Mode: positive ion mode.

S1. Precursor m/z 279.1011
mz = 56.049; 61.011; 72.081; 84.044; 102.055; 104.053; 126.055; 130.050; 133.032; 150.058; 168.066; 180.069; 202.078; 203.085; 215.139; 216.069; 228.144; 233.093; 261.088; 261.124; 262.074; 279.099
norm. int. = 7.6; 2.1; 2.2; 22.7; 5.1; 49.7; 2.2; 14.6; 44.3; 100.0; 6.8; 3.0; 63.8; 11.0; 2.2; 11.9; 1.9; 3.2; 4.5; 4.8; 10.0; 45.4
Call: [M+H]+ of C10H18N2O5S; best candidate, uncertain: gamma-Glutamylmethionine, CSCCC(NC(=O)CCC(N)C(=O)O)C(=O)O. Likely class: Carboxylic acids and derivatives. Estimated probability 0.54. Retention time: 1.7 min.
Ranked candidates for C10H18N2O5S [M+H]+: gamma-Glutamylmethionine, CSCCC(NC(=O)CCC(N)C(=O)O)C(=O)O 0.54 | Glu-Met, CSCCC(NC(=O)C(N)CCC(=O)O)C(=O)O 0.03 | none of these 0.43
Peak assignments: 279.099: precursor | 262.074: C10H16NO5S+ (loss of NH3) | 216.069: C9H14NO3S+ (loss of CH5NO2) | 168.066: C8H10NO3+ (loss of C2H9NO2S) | 150.058: C5H12NO2S+ (loss of C5H7NO3) | 133.032: C5H9O2S+ (loss of C5H10N2O3) | 130.050: C5H8NO3+ (loss of C5H11NO2S) | 104.053: C4H10NS+ (loss of C6H9NO5) | 102.055: C4H8NO2+ (loss of C6H11NO3S) | 84.044: C4H6NO+ (loss of C6H13NO4S) | 56.049: C3H6N+

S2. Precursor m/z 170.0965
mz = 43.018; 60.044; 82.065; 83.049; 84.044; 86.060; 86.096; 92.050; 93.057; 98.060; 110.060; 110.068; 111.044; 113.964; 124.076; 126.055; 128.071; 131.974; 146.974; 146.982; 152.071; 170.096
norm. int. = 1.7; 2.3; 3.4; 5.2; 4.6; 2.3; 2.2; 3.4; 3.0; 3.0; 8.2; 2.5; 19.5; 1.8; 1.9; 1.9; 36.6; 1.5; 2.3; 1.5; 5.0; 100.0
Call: Ion formula probably C12H12N+. Retention time: 1.7 min.

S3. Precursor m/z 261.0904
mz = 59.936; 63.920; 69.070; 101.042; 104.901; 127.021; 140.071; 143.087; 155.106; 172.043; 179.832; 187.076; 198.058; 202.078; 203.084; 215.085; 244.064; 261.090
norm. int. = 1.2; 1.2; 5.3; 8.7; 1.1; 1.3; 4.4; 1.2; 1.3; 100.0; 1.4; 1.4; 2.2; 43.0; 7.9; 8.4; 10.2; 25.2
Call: C10H17N2O4S+; most likely C10H16N2O4S as [M+H]+. No structure assigned. Estimated probability 0.88. Retention time: 1.7 min.
Peak assignments: 261.090: precursor | 244.064: C10H14NO4S+ (loss of NH3) | 215.085: C9H15N2O2S+ (loss of CH2O2) | 172.043: C7H10NO2S+ (loss of C3H7NO2) | 140.071: C7H10NO2+ (loss of C3H7NO2S) | 101.042: C5H9S+ (loss of C5H8N2O4) | 69.070: C5H9+ (loss of C5H8N2O4S)

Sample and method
Listed for the study as a whole: Synechococcus, environmental samples
Acquired on: Orbitrap Exploris 480
Method: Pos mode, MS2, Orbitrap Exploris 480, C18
Material: DOM extract with high algal extract (45 ug)
Data set: DOM Interlab Ring Trial LCMS - Lab 26
